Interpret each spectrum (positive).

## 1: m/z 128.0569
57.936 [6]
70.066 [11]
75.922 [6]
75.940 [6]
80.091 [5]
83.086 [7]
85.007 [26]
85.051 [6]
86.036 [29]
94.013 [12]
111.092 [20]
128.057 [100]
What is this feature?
Likely formula C3H5N5O ([M+H]+, ion C3H6N5O+). Retention 32.0 min.

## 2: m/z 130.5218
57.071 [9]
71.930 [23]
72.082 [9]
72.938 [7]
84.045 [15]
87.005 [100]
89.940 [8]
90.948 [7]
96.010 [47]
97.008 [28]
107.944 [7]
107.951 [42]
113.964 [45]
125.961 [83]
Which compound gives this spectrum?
No confident formula. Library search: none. Retention 32.0 min.

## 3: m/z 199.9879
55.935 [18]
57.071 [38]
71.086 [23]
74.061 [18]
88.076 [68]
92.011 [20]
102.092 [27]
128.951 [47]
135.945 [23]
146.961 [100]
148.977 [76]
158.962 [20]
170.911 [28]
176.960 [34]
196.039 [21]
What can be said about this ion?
No confident formula. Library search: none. Retention 32.1 min.

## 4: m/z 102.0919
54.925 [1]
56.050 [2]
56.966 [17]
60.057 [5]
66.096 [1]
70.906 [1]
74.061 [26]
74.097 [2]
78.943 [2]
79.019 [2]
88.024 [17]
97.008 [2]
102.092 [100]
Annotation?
The ion is C5H12NO+. Retention 32.3 min.

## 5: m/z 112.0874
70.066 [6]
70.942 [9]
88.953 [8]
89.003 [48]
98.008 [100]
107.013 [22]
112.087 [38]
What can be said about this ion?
Likely formula C5H9N3 ([M+H]+, ion C5H10N3+). Some main peaks are unassigned, so the spectrum may be mixed. Retention 32.3 min.

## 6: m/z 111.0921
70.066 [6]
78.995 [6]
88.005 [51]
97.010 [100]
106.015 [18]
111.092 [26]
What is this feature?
Ion formula probably C6H11N2+. The call may need more than this one scan. Some main peaks are unassigned, so the spectrum may be mixed. Retention 32.3 min.

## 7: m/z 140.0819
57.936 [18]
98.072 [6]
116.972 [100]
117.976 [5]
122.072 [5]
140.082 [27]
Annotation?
Likely formula C6H9N3O ([M+H]+, ion C6H10N3O+). Some main peaks are unassigned, so the spectrum may be mixed. Retention 32.4 min.

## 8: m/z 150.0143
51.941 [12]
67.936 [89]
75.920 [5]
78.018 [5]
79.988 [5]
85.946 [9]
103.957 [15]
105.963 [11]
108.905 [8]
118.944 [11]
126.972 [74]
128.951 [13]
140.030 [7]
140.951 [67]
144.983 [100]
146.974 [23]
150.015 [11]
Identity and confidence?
Likely inorganic or metal-containing ion. Confidence 0.80. Retention 32.4 min.

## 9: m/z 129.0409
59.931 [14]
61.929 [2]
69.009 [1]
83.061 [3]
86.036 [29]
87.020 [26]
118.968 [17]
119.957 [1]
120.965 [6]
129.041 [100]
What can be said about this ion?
[M+H]+ of C3H4N4O2; a weak lead is Terbuthylazine-TP MT24 (LM1), Nc1nc(O)nc(O)n1 or something close to it. Confidence 0.61. Retention 32.4 min.
Ranked candidates for C3H4N4O2 [M+H]+: Terbuthylazine-TP MT24 (LM1), Nc1nc(O)nc(O)n1: 0.36; N=c1nc(O)ncn1O (in silico): 0.03; something else: 0.61
Fragment ions: 129.041: precursor; 87.020: C2H3N2O2+ loss of CH2N2; 69.009: C2HN2O+ loss of CH4N2O

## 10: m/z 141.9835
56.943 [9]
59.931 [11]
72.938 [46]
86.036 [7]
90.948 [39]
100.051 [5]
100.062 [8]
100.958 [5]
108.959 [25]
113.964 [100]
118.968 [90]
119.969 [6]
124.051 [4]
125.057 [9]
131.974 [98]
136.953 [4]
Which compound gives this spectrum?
Likely inorganic or metal-containing ion. Confidence 0.80. Retention 32.4 min.

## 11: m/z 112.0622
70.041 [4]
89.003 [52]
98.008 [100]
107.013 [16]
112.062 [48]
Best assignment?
Ion formula probably C3H6N5+. Some main peaks are unassigned, so the spectrum may be mixed. Retention 32.5 min.

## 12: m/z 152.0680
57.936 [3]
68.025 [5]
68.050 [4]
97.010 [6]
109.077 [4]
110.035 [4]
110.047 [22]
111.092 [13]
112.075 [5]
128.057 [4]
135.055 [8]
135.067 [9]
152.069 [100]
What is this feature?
By mass alone: 135.067 C6H7N4+, 110.035 C4H4N3O+, 68.050 C4H6N+. No confident formula. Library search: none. Retention 32.5 min.

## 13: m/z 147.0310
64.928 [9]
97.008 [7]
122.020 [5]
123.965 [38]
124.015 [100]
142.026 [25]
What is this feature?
Likely inorganic or metal-containing ion. This scan alone may not settle the call. Confidence 0.77. Retention 32.5 min.

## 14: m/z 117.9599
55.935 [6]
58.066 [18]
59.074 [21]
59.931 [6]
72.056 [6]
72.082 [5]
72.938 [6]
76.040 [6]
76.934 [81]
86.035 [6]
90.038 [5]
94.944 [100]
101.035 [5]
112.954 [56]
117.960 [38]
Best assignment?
Likely inorganic or metal-containing ion. Confidence 0.80. Retention 32.6 min.

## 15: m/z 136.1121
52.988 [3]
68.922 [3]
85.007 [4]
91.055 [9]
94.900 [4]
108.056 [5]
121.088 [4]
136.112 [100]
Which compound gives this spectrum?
The ion is C9H14N+. Retention 32.8 min.

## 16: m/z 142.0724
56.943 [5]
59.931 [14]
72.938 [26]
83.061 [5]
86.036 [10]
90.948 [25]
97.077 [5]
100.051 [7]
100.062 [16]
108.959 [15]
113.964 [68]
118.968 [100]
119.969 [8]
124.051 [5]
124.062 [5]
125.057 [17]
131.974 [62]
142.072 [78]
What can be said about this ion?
Neutral losses: C2H2O to 100.062. By mass alone: 100.051 C3H6N3O+, 97.077 C5H9N2+. No confident formula. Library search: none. Retention 32.8 min.

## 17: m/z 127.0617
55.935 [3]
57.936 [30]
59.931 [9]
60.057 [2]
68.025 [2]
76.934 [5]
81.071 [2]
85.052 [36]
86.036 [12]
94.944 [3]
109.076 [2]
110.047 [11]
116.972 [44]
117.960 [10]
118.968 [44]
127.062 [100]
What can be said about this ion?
Ion formula probably C4H7N4O+. Retention 32.9 min.

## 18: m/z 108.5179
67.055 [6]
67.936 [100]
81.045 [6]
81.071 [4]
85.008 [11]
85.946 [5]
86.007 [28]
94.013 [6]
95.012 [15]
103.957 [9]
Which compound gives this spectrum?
No confident formula. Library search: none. Retention 32.9 min.

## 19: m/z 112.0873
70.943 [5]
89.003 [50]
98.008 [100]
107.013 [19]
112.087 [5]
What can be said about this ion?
Likely formula C5H9N3 ([M+H]+, ion C5H10N3+). Some main peaks are unassigned, so the spectrum may be mixed. Retention 33.0 min.

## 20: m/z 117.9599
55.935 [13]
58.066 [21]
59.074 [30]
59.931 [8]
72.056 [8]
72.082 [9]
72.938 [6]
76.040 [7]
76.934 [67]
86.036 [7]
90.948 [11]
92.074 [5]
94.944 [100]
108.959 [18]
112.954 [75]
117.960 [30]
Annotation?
Likely inorganic or metal-containing ion. Confidence 0.80. Retention 33.1 min.

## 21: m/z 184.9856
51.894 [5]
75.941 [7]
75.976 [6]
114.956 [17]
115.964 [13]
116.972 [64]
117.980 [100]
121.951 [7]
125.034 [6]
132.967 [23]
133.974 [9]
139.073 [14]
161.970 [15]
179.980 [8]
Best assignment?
Likely inorganic or metal-containing ion. Confidence 0.80. Retention 33.2 min.

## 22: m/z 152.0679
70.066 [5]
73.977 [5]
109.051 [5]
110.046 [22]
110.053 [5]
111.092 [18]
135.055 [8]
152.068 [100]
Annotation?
Ion formula probably C4H6N7+. Retention 33.2 min.

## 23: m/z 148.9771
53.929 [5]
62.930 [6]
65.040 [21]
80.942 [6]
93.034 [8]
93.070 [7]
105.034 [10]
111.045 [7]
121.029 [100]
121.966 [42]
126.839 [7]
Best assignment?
Neutral losses: HCN to 121.966. No confident formula. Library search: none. Retention 33.2 min.

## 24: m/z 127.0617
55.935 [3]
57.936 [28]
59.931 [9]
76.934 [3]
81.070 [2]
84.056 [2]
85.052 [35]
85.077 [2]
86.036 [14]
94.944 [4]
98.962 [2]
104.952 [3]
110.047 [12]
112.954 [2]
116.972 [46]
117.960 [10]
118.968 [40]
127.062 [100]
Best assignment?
Ion formula probably C4H7N4O+. Retention 33.3 min.

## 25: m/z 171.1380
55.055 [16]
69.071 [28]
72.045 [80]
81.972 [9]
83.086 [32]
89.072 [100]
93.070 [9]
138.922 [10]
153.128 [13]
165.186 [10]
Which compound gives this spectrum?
Likely formula C10H18O2 ([M+H]+, ion C10H19O2+). Retention 33.3 min.

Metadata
Acquired on: Q Exactive
Run type: pooled QC
Method: iterative inclusion list acquisition
Data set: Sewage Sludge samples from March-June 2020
